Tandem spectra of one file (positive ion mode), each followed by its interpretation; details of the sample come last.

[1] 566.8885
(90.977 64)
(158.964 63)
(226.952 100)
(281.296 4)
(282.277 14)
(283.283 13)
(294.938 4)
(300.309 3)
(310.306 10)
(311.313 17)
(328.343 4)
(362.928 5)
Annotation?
Probably not a sample metabolite as such: salt cluster ion, C8O8F12Na5+. Observed at 767 s.

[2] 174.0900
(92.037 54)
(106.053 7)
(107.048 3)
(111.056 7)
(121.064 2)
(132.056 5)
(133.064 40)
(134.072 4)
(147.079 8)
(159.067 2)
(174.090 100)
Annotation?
Precursor loses HCN to 147.079. Fragments with one fitting formula: 134.072 C7H8N3+, 132.056 C7H6N3+. Observed at 768 s.

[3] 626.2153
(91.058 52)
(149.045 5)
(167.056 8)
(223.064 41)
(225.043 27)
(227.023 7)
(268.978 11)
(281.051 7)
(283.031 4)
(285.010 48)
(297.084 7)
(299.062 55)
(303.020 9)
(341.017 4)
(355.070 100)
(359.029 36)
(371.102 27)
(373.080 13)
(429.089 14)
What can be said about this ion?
Likely siloxane background ion. Observed at 779 s.

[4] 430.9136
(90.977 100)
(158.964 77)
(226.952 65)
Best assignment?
Probably not a sample metabolite as such: salt cluster ion, C6H6O12Na7+. Observed at 780 s.

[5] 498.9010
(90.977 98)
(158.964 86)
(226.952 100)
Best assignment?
Probably not a sample metabolite as such: salt cluster ion, C7H3O10F6Na6+. Observed at 780 s.

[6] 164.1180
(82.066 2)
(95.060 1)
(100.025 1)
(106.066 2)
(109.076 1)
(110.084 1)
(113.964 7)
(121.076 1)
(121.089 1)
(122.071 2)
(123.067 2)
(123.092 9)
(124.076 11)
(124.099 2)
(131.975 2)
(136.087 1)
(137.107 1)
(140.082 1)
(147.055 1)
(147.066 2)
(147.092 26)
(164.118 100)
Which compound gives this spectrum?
Best ion formula, uncertain: C9H14N3+. Observed at 783 s.
Assigned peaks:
- 164.118 C9H14N3+ precursor
- 147.092 C9H11N2+ (NH3 lost)
- 137.107 C8H13N2+ (HCN lost)
- 123.092 C7H11N2+ (C2H3N lost)
- 122.071 C6H8N3+ (C3H6 lost)
- 121.076 C7H9N2+ (C2H5N lost)
- 109.076 C6H9N2+ (C3H5N lost)
- 106.066 C7H8N+ (C2H6N2 lost)
- 82.066 C5H8N+ (C4H6N2 lost)

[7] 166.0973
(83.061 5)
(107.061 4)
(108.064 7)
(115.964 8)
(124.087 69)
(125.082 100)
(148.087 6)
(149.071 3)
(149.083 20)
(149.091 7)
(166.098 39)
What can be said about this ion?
C8H12N3O+; most likely C8H11N3O as [M+H]+. No structure assigned. Observed at 783 s.

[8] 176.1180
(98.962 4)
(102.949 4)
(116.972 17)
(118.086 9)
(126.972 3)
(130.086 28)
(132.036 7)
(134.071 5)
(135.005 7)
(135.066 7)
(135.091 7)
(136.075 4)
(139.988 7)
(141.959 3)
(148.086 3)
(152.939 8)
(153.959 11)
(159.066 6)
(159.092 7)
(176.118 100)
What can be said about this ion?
Best ion formula, uncertain: C10H14N3+. This spectrum alone may not be enough to confirm it. Observed at 784 s.

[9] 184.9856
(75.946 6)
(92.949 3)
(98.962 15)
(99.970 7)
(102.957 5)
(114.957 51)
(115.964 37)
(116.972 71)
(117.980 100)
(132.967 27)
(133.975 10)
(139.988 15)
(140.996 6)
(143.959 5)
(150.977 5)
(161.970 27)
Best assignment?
Likely inorganic or metal-containing ion. Observed at 784 s.

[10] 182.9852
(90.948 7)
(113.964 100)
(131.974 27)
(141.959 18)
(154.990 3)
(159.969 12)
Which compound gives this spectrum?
Likely inorganic or metal-containing ion. Observed at 784 s.

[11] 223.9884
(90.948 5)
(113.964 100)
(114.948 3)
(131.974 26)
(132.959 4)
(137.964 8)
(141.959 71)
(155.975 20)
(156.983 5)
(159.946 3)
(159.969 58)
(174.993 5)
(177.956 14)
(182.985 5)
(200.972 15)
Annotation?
Likely inorganic or metal-containing ion. Observed at 785 s.

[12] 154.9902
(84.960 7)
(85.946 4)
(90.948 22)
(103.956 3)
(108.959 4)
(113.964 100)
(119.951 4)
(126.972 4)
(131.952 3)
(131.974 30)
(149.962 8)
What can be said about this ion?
Likely inorganic or metal-containing ion. Observed at 786 s.

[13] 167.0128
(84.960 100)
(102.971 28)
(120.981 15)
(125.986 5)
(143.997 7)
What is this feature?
Likely inorganic or metal-containing ion. Observed at 786 s.

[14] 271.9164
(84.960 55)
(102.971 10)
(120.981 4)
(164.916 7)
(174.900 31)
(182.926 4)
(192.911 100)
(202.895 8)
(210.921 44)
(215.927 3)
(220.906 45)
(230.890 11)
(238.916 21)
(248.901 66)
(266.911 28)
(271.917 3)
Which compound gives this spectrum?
Likely inorganic or metal-containing ion. Observed at 787 s.

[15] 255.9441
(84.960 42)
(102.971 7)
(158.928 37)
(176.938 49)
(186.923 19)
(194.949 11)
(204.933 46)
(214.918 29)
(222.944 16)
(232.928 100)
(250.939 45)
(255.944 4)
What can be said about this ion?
Likely inorganic or metal-containing ion. Observed at 787 s.

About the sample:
Acquired on: Q Exactive
Run type: blank
Title: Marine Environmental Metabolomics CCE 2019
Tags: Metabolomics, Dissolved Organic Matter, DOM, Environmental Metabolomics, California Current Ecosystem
